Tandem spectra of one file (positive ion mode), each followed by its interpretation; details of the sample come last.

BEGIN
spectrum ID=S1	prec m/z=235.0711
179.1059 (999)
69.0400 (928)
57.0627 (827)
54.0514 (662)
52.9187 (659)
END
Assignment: Ion formula probably C11H11N2O4+. This ion alone may not settle the call. Observed at 409 s.

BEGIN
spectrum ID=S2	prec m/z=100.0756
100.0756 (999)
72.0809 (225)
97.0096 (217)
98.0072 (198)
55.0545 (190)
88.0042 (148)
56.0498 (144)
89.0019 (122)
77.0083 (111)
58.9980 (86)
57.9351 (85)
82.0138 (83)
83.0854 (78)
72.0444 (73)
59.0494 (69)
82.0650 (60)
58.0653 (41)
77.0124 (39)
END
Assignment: The ion is C5H10NO+. Observed at 411 s.

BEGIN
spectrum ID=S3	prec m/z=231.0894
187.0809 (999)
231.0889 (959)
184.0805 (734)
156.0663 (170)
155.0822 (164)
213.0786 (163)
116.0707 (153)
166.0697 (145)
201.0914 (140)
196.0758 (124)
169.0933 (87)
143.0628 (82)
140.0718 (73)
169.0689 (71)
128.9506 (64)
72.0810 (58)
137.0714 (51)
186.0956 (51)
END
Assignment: Losses from the precursor: H2O to 213.0786. By mass alone: 137.0714 C7H9N2O+, 116.0707 C5H10NO2+, 72.0810 C4H10N+. No confident formula. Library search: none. Observed at 411 s.

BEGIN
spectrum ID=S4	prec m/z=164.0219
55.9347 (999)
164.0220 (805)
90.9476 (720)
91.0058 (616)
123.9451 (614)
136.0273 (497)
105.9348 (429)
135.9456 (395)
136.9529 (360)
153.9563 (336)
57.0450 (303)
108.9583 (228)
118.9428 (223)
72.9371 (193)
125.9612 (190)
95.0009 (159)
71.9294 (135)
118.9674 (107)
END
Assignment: Ion formula probably C4H7ClN3O2+. This ion alone may not settle the call. Some main peaks are unassigned, so the spectrum may be mixed. Observed at 410 s.

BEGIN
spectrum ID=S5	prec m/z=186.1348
84.0808 (999) [C5H10N+]
126.1025 (872) [C6H12N3+]
186.1349 (321) [precursor]
113.9635 (242)
131.9742 (106)
159.9688 (79)
141.9585 (78)
72.9372 (68)
114.0548 (52)
90.9477 (49)
126.0550 (46)
111.0437 (41)
85.0285 (34)
169.1079 (28)
END
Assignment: Ion formula probably C7H16N5O+. Observed at 412 s.

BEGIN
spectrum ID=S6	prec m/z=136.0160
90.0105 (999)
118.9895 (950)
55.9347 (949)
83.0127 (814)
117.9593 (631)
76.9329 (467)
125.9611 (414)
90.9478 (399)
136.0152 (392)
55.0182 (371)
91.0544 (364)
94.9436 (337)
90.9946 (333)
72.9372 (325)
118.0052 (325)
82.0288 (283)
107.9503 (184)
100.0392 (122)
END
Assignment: Losses from the precursor: NH3 to 118.9895, H2O to 118.0052, CH3NO to 90.9946, CH2O2 to 90.0105. By mass alone: 100.0392 C4H6NO2+, 83.0127 C4H3O2+, 55.0182 C3H3O+. No confident formula. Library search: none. Observed at 409 s.

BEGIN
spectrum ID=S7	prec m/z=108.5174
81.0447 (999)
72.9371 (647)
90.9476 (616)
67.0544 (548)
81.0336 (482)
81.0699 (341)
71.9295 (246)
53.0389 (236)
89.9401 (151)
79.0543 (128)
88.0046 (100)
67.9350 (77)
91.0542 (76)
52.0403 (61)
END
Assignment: No confident formula. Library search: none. Observed at 410 s.

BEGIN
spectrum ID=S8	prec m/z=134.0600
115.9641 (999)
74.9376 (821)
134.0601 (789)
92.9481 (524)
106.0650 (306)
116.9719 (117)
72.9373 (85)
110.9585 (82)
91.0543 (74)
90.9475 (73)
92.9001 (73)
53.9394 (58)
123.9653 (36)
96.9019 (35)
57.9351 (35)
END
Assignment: The ion is C8H8NO+. Some main peaks are unassigned, so the spectrum may be mixed. Observed at 410 s.

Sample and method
Species: Homo sapiens
Preparation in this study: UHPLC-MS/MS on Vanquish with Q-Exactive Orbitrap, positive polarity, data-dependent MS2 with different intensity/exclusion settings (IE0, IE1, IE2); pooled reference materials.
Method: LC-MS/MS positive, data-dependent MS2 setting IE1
Material: serum (reference material SRM 971)
Title: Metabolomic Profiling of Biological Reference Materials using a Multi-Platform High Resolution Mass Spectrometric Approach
Keywords: Metabolomics, Biofluid
